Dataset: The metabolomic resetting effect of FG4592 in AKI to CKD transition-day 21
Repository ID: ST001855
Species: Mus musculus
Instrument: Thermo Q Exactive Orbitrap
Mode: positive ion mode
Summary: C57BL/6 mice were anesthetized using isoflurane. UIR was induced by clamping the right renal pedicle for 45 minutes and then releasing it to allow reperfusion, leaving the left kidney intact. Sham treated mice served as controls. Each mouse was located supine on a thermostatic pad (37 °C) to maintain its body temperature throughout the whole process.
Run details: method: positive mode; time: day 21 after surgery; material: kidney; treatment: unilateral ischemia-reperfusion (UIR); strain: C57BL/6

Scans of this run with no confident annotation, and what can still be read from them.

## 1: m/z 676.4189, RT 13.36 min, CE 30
184.0731 100 C5H15NO4P+
86.0969 5 C5H12N+
104.1071 3
185.0766 3
ID: Likely the lipid PC 26:3;O2 (C34H62NO10P, [M+H]+).

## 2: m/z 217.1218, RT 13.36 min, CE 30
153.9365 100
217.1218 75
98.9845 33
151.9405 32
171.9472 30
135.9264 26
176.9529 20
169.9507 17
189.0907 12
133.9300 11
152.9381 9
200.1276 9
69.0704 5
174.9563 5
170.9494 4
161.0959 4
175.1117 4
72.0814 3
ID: Ion formula probably C14H17O2+. This spectrum alone may not be enough to confirm it. Much of the strong signal is not assigned to this ion.

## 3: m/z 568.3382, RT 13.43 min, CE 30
184.0731 100 C5H15NO4P+
86.0967 7 C5H12N+
104.1073 4 C5H14NO+
185.0766 4
124.9996 2
95.0856 2
ID: Likely the lipid LPC 22:6 (C30H50NO7P, [M+H]+).

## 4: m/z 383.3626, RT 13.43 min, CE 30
60.0815 100 C3H10N+
102.0915 66 C5H12NO+
383.3651 45 C23H47N2O2+ precursor
324.2881 45
294.2780 30
144.1017 27 C7H14NO2+
306.2773 24
109.1012 17 C8H13+
123.1170 17 C9H15+
340.3190 16
81.0702 15 C6H9+
95.0859 14 C7H11+
87.0444 14 C4H7O2+
57.0706 11 C4H9+
67.0548 11 C5H7+
336.8941 11
83.0860 10 C6H11+
283.2626 10 C18H35O2+
ID: Ion formula probably C23H47N2O2+.

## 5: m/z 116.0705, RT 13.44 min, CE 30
70.0656 100 C4H8N+
116.0706 33 C5H10NO2+ precursor
72.0448 3
74.0605 3
71.0689 2
ID: Tentatively Proline, O=C(O)C1CCCN1 or a related isomer (C5H9NO2, [M+H]+). Likely class: Carboxylic acids and derivatives.
Structure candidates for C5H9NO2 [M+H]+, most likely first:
Proline, O=C(O)C1CCCN1 46%
other 54%

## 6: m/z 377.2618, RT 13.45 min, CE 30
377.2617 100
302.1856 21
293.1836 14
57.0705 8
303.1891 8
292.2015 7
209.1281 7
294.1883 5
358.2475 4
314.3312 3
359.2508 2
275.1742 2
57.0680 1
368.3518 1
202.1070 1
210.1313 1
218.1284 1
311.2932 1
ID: Likely CC(C)(C)C(=O)Nc1cc(NC(=O)C(C)(C)C)cc(NC(=O)C(C)(C)C)c1 (C21H33N3O3, [M+H]+). The selected precursor is its M+1 isotope peak.

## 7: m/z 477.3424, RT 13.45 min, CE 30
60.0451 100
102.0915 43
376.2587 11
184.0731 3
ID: Candidate ion formulas, none certain: C26H45N4O4+ (score 0.76, explains 88%). The first would be C26H44N4O4 as [M+H]+. If C26H45N4O4+: peaks explained: 376.2587 C21H34N3O3+, 102.0915 C5H12NO+, 60.0451 C2H6NO+. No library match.

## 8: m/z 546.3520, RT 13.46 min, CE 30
104.1072 100 C5H14NO+
487.2788 70 C23H45NaO7P+
146.9815 27 C2H5NaO4P+
86.0968 20 C5H12N+
341.3042 13 C21H41O3+
88.0396 10 C3H6NO2+
488.2821 10
184.0733 7
106.0500 5 C3H8NO3+
105.1105 4
486.2660 4
95.0858 3
81.0703 3
98.9843 3
119.0855 3
443.2547 2
173.0205 2
67.0549 2
ID: Ion C26H54NNaO7P+, likely [M+Na]+ of C26H54NO7P; structure open. Likely class: Glycerophospholipids.

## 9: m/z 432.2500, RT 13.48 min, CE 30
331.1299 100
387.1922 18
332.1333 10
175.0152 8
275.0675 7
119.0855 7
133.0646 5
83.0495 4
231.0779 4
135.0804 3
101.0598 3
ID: Candidate ion formulas, none certain: C21H39NO6P+ (score 0.70, explains 84%). The first would be C21H38NO6P as [M+H]+. If C21H39NO6P+: fragment formulas: 387.1922 C19H32O6P+, 331.1299 C15H24O6P+, 275.0675 C11H16O6P+, 175.0152 C6H8O4P+, 133.0646 C9H9O+, 119.0855 C9H11+, 83.0495 C5H7O+. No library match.

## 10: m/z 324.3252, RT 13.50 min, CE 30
324.3255 100 C21H42NO+ precursor
58.0658 33 C3H8N+
59.0736 7
60.0814 4 C3H10N+
83.0859 4 C6H11+
97.1014 4 C7H13+
69.0704 3 C5H9+
95.0857 2 C7H11+
282.2786 2 C18H36NO+
81.0703 2 C6H9+
111.1168 2 C8H15+
57.0705 2 C4H9+
121.1012 2 C9H13+
71.0861 2 C5H11+
135.1167 2 C10H15+
109.1013 1 C8H13+
247.2412 1
265.2523 1 C18H33O+
ID: Ion formula probably C21H42NO+.

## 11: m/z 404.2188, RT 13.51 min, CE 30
331.1300 100 C17H19N2O5+
184.0733 23 C9H12O4+•
57.0706 8 C4H9+
387.1939 8
95.0857 8 C7H11+
175.0153 7
81.0703 7 C6H9+
341.3518 6
332.1337 6
67.0549 6 C5H7+
71.0862 5 C5H11+
83.0496 4 C5H7O+
283.1405 4
93.0704 4 C7H9+
185.0806 4
109.1011 4
358.3069 4
81.1140 4
ID: Ion formula probably C21H30N3O5+. Another ion of the same compound would help confirm this.

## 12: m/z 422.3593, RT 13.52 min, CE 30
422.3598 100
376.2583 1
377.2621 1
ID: Ion formula C24H49NNaO3+; adduct and structure open. Another ion of the same compound would help confirm this.

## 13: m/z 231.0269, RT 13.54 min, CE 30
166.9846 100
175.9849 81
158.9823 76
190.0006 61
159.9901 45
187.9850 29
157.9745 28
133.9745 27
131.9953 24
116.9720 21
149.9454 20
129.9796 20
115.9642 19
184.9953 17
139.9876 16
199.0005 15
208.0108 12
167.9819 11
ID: Reads as inorganic or metal-containing ion.

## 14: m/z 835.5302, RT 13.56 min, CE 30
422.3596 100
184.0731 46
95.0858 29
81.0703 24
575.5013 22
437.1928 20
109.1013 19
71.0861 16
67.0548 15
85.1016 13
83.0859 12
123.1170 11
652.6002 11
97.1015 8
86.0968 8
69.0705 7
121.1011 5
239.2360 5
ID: By mass alone: 123.1170 C9H15+, 121.1011 C9H13+, 109.1013 C8H13+, 97.1015 C7H13+, 95.0858 C7H11+, 86.0968 C5H12N+, 85.1016 C6H13+, 83.0859 C6H11+, 81.0703 C6H9+, 71.0861 C5H11+, 69.0705 C5H9+, 67.0548 C5H7+. Formula: undetermined. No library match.

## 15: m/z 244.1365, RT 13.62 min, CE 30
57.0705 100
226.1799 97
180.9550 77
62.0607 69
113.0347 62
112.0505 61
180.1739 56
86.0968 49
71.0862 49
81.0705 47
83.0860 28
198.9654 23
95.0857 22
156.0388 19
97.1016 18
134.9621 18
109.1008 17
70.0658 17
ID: By mass alone: 109.1008 C8H13+, 97.1016 C7H13+, 95.0857 C7H11+, 86.0968 C5H12N+, 83.0860 C6H11+, 81.0705 C6H9+, 71.0862 C5H11+, 70.0658 C4H8N+, 57.0705 C4H9+. Often a marker: 86.0968 (leucine or isoleucine immonium), 70.0658 (proline immonium); isomers are possible. Formula: undetermined. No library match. The spectrum may be mixed.

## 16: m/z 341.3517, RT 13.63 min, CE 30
58.0658 100 C3H8N+
282.2788 78 C18H36NO+
72.0449 64 C3H6NO+
57.0706 55 C4H9+
71.0861 50 C5H11+
60.0815 46 C3H10N+
85.1016 43 C6H13+
95.0858 24 C7H11+
283.2597 24
299.3128 23
97.1014 22 C7H13+
83.0861 21 C6H11+
81.0703 21 C6H9+
341.3557 18 C21H45N2O+ precursor
301.1400 18
69.0704 17 C5H9+
57.0342 16 C3H5O+
109.1010 16 C8H13+
ID: Ion formula probably C21H45N2O+.

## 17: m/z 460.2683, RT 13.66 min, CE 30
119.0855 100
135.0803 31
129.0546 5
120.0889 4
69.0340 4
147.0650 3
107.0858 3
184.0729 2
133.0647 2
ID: Candidate ion formulas, none certain: C26H38NO6+ (score 0.90, explains 90%). If C26H38NO6+: assigned ions: 135.0803 C9H11O+, 129.0546 C6H9O3+, 119.0855 C9H11+, 69.0340 C4H5O+. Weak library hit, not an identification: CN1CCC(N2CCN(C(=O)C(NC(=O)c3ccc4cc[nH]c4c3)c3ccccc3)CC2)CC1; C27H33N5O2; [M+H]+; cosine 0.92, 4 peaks.

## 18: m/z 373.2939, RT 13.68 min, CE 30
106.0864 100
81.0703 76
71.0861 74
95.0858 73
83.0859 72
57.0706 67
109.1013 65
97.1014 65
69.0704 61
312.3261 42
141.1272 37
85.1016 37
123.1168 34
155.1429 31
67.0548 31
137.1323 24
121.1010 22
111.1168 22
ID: By mass alone: 155.1429 C10H19O+, 141.1272 C9H17O+, 137.1323 C10H17+, 123.1168 C9H15+, 121.1010 C9H13+, 111.1168 C8H15+, 109.1013 C8H13+, 106.0864 C4H12NO2+, 97.1014 C7H13+, 95.0858 C7H11+, 85.1016 C6H13+, 83.0859 C6H11+, 81.0703 C6H9+, 71.0861 C5H11+, 69.0704 C5H9+, 67.0548 C5H7+. Formula: undetermined. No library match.

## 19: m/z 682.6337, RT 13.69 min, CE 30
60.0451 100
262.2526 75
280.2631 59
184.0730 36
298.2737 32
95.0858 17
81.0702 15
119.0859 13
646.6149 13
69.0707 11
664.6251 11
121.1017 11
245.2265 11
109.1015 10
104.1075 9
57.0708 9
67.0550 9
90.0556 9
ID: Neutral losses: H2O to 664.6251, 2 H2O to 646.6149. By mass alone: 121.1017 C9H13+, 119.0859 C9H11+, 109.1015 C8H13+, 104.1075 C5H14NO+, 95.0858 C7H11+, 90.0556 C3H8NO2+, 81.0702 C6H9+. Formula: undetermined. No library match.

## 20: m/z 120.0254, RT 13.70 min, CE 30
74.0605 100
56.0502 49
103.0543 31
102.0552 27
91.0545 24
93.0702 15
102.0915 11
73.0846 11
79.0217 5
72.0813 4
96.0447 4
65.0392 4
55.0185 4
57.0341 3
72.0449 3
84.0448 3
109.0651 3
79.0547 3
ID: Formula: undetermined. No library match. The spectrum may be mixed.

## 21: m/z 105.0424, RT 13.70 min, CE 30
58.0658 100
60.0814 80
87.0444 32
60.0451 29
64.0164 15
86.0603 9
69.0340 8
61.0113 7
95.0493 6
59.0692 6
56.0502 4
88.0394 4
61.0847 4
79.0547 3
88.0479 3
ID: Formula: undetermined. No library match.

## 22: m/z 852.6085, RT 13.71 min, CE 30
184.0731 100 C5H15NO4P+
575.5027 7 C37H67O4+
86.0968 6 C5H12N+
185.0770 4
95.0857 3
81.0702 3
109.1013 2
ID: Likely the lipid PC 40:5;O (C48H86NO9P, [M+H]+).

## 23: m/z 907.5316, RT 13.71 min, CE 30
553.2202 100 C33H30N4NaO3+
554.2233 17
184.0730 9 C10H11NNaO+
525.2256 6
ID: Tentatively Pheophytin-b, C=Cc1c(C)c2cc3nc(c4c5[nH]c(cc6nc(cc1[nH]2)C(C=O)=C6CC)c(C)c5C(=O)C4C(=O)OC)C(CCC(=O)OCC=C(C)CCCC(C)CCCC(C)CCCC(C)C)C3C or a related isomer (C55H72N4O6, [M+Na]+). Likely class: Tetrapyrroles and derivatives. Another ion of the same compound would help confirm this.

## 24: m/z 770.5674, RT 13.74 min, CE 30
184.0731 100 C5H15NO4P+
195.0026 20
95.0858 12 C7H11+
81.0703 12 C6H9+
629.5444 8
67.0547 7 C5H7+
86.0968 7 C5H12N+
69.0703 6 C5H9+
83.0859 6 C6H11+
109.1011 6 C8H13+
185.0767 5
97.1014 5 C7H13+
121.1011 5 C9H13+
123.1168 5 C9H15+
146.9815 4
135.1165 4
ID: Ion formula C43H81NO8P+; adduct and structure open. Likely class: Glycerophospholipids. This scan alone may not settle the call.

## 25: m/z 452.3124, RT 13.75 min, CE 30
280.2995 100 C19H38N+
298.3100 30 C19H40NO+
184.0734 16 C5H15NO4P+
311.2577 12 C19H35O3+
83.0859 12 C6H11+
85.0289 10 C4H5O2+
281.3026 10
187.0362 7 C4H12O6P+
81.0703 7 C6H9+
155.0099 6 C3H8O5P+
69.0705 6 C5H9+
378.2754 4
95.0856 4
57.0706 4
109.1012 3
434.3018 3
97.1012 3
60.0815 3
ID: A weak lead: LPE O-17:1, C22H46NO6P, [M+H]+.
